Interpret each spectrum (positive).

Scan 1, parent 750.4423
# Abundant (30-100%)
750.4426 [C44H61N3NaO6+ (precursor)]
# Less abundant (10-30%)
314.1106 [C14H17N3NaO4+]	532.2774 [C29H39N3NaO5+]
# Low abundance (0-10%)
152.0064 [C3H3N3NaO3+]	184.0728 [C10H11NNaO+]	185.0932 [C11H14NaO+]	219.1741 [C15H23O+]	241.1558 [C15H22NaO+]	370.1729 [C18H25N3NaO4+]	588.3378 [C33H47N3NaO5+]
Assignment: Likely formula C44H61N3O6 ([M+Na]+, ion C44H61N3NaO6+). RT = 32.3 min.
Chance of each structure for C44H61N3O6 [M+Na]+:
CC(C)(C)c1cc(Cn2c(=O)n(Cc3cc(C(C)(C)C)c(O)c(C(C)(C)C)c3)c(=O)n(Cc3cc(C(C)(C)C)c(O)c(C(C)(C)C)c3)c2=O)ccc1O (0.24)
CCCCc1cc(O)ccc1Cn1c(=O)n(Cc2cc(CCCC)c(O)c(CCCC)c2)c(=O)n(Cc2cc(CCCC)c(O)c(CCCC)c2)c1=O (0.03)
other (0.73)

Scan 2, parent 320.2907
# Abundant (30-100%)
320.2922 [C19H39NNaO+ (precursor)]
# Less abundant (10-30%)
95.0852 [C7H11+]	109.1009 [C8H13+]
# Low abundance (0-10%)
121.1012 [C9H13+]	123.1165 [C9H15+]	135.1167 [C10H15+]	137.1324 [C10H17+]	151.1479 [C11H19+]	301.2886	302.2920
Assignment: Tentative composition C19H39NNaO+. This ion alone may not settle the call. RT = 31.8 min

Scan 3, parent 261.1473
# Abundant (30-100%)
107.0855 [C8H11+]	121.1009 [C9H13+]	128.9528	133.1016 [C10H13+]	135.0802 [C9H11O+]	135.1168 [C10H15+]	145.1013 [C11H13+]	149.1324 [C11H17+]	173.0957 [C12H13O+ (C4H8O2 lost)]	243.2113
Assignment: Tentative composition C16H21O3+. RT = 32.5 min

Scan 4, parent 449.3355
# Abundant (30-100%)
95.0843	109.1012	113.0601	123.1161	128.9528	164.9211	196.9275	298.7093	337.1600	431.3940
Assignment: Tentative composition C26H45N2O4+. This scan alone may not settle the call. RT = 33.2 min

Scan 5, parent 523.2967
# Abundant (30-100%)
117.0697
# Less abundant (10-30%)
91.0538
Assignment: Fragments with one fitting formula: 117.0697 C9H9+, 91.0538 C7H7+. RT = 30.0 min

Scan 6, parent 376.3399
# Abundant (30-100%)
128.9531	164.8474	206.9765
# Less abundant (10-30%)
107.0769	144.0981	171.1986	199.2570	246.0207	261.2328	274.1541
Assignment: Tentative composition C21H46NO4+. This scan alone may not settle the call. RT = 30.7 min

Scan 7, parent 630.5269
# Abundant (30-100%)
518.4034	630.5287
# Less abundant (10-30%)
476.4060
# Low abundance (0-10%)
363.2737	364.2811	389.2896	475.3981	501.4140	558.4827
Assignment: Reads as inorganic or metal-containing ion. This scan alone may not settle the call. RT = 33.3 min

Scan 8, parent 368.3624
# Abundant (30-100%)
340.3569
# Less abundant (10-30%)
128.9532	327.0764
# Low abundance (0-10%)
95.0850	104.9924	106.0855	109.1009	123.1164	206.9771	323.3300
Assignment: Formula candidates: C22H46N3O+ (46% of fragment height). Fragments with one fitting formula: 123.1164 C9H15+, 109.1009 C8H13+, 106.0855 C4H12NO2+, 95.0850 C7H11+. RT = 30.1 min

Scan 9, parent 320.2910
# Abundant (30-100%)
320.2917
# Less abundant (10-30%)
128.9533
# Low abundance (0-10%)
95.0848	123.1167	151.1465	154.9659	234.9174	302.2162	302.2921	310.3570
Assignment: Tentative composition C19H39NNaO+. This ion alone may not settle the call. RT = 32.9 min

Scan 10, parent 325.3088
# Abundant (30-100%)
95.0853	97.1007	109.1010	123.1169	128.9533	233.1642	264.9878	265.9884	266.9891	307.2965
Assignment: Likely formula C21H40O2 ([M+H]+, ion C21H41O2+). RT = 32.6 min

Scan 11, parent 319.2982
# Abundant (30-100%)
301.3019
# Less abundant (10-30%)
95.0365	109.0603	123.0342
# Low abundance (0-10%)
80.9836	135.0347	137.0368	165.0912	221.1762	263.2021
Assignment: Ion formula C22H39O+; adduct and structure open. This scan alone may not settle the call. Some main peaks are unassigned, so the spectrum may be mixed. RT = 31.9 min

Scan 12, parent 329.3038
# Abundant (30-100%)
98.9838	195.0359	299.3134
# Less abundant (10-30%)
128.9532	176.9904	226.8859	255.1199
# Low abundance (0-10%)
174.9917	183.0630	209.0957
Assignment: Tentative composition C20H41O3+. This scan alone may not settle the call. RT = 32.2 min

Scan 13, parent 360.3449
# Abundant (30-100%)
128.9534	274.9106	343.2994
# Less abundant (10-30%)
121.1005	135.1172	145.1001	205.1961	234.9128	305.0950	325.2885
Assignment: Tentative composition C21H46NO3+. This scan alone may not settle the call. RT = 29.6 min

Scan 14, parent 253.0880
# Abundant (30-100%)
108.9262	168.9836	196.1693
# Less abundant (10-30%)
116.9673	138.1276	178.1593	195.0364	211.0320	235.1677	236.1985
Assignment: No confident match or formula. RT = 30.5 min

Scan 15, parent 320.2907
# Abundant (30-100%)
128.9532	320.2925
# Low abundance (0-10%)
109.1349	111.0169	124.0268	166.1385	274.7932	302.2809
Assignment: Ion formula C19H39NNaO+; adduct and structure open. This ion alone may not settle the call. RT = 30.7 min

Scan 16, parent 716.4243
# Abundant (30-100%)
151.0754 [C9H11O2+]	191.1429 [C13H19O+]
# Less abundant (10-30%)
128.9531	135.0804 [C9H11O+]	149.0964 [C10H13O+]	184.0730 [C9H12O4+•]	207.1381 [C13H19O2+]
# Low abundance (0-10%)
284.2606	315.8326	437.2013
Assignment: Tentative composition C42H58N3O7+. RT = 29.0 min.
Chance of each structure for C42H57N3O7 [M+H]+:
Cc1cc(C(C)(C)C)c(O)c(C)c1Cn1c(=O)n(Cc2c(C)cc(C(C)(C)C)c(O)c2C)c(=O)n(Cc2c(C)c(O)c(C(C)(C)C)c(O)c2C)c1=O (in silico) (0.16)
other (0.84)

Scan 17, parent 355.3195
# Abundant (30-100%)
95.0851 [C7H11+]	97.1007 [C7H13+]	103.0750 [C5H11O2+]	104.0783	109.1010 [C8H13+]	121.1005 [C9H13+]	135.1166 [C10H15+]	247.2406	285.0093	310.3101
Assignment: Ion formula C22H43O3+; adduct and structure open. Class: Fatty Acyls. RT = 33.1 min

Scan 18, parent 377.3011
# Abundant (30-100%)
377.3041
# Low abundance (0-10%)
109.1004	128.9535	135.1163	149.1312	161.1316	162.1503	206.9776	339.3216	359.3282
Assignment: Ion formula C22H42NaO3+; adduct and structure open. This ion alone may not settle the call. RT = 33.1 min

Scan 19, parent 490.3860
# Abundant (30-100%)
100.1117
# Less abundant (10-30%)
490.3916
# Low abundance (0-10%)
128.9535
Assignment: Tentative composition C30H52NO4+. This scan alone may not settle the call. RT = 32.4 min

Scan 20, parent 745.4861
# Abundant (30-100%)
219.1741 [C15H23O+]
# Less abundant (10-30%)
117.0696 [C9H9+]	193.1007 [C15H13+]
# Low abundance (0-10%)
141.8934	163.1113 [C11H15O+]	184.0742	365.7445	392.2025	410.9225	652.0355
Assignment: Likely formula C44H61N3O6 ([M+NH4]+, ion C44H65N4O6+). This ion alone may not settle the call. RT = 32.2 min

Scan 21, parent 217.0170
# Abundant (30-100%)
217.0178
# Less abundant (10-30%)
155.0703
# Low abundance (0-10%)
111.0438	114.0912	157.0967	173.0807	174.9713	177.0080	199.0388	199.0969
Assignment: Fragments with one fitting formula: 111.0438 C6H7O2+. RT = 29.7 min

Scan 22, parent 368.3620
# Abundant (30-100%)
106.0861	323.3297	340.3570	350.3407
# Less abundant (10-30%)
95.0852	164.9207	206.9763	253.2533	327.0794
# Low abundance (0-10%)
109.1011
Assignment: Fragments with one fitting formula: 109.1011 C8H13+, 106.0861 C4H12NO2+, 95.0852 C7H11+. RT = 31.4 min

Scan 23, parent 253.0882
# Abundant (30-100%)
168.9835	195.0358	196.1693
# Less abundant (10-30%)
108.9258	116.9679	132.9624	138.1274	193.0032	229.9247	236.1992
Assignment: No confident match or formula. RT = 31.5 min

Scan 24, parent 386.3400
# Abundant (30-100%)
122.0962 [C8H12N+]	386.3411 [C26H44NO+ (precursor)]
# Less abundant (10-30%)
105.0695 [C8H9+]
# Low abundance (0-10%)
148.0756 [C9H10NO+]	218.1540 [C14H20NO+]
Assignment: A weak lead: FA 18:1 amide of phenethylamine, C26H43NO, [M+H]+. RT = 33.4 min

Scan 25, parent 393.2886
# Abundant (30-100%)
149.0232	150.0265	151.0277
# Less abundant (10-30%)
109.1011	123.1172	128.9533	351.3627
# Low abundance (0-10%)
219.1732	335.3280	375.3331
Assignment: Fragments with one fitting formula: 123.1172 C9H15+, 109.1011 C8H13+. RT = 32.4 min

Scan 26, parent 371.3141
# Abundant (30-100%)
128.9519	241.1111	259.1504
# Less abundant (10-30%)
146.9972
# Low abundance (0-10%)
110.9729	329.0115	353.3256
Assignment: Ion formula C22H43O4+; adduct and structure open. This scan alone may not settle the call. Some main peaks are unassigned, so the spectrum may be mixed. RT = 33.4 min

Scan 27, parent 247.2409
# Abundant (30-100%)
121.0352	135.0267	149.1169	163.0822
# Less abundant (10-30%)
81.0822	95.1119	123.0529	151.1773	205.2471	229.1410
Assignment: Ion formula C18H31+; adduct and structure open. This scan alone may not settle the call. Some main peaks are unassigned, so the spectrum may be mixed. RT = 32.4 min

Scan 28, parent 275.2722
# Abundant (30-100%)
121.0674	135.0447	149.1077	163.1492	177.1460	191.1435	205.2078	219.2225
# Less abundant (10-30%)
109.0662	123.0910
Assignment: Ion formula C20H35+; adduct and structure open. This scan alone may not settle the call. Some main peaks are unassigned, so the spectrum may be mixed. RT = 30.2 min

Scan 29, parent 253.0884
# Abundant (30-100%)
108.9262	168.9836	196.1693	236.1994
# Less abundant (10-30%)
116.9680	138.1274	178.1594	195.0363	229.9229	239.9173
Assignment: Unassigned. RT = 33.0 min

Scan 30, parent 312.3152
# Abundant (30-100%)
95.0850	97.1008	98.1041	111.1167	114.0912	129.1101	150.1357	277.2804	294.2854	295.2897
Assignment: Losses from the precursor: NH3 to 295.2897, H2O + NH3 to 277.2804. Fragments with one fitting formula: 111.1167 C8H15+, 97.1008 C7H13+, 95.0850 C7H11+. RT = 30.2 min

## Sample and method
Organism or sample type: Homo sapiens
MS platform: LTQ Orbitrap Velos
Preparation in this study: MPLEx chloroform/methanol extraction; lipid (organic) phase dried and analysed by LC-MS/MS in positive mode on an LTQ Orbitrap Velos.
Time: 3 hours
Material: Calu-3 2B4 cells
Method: lipidomics, positive mode
Treatment: MERS-CoV delta35 mutant infection
Dataset: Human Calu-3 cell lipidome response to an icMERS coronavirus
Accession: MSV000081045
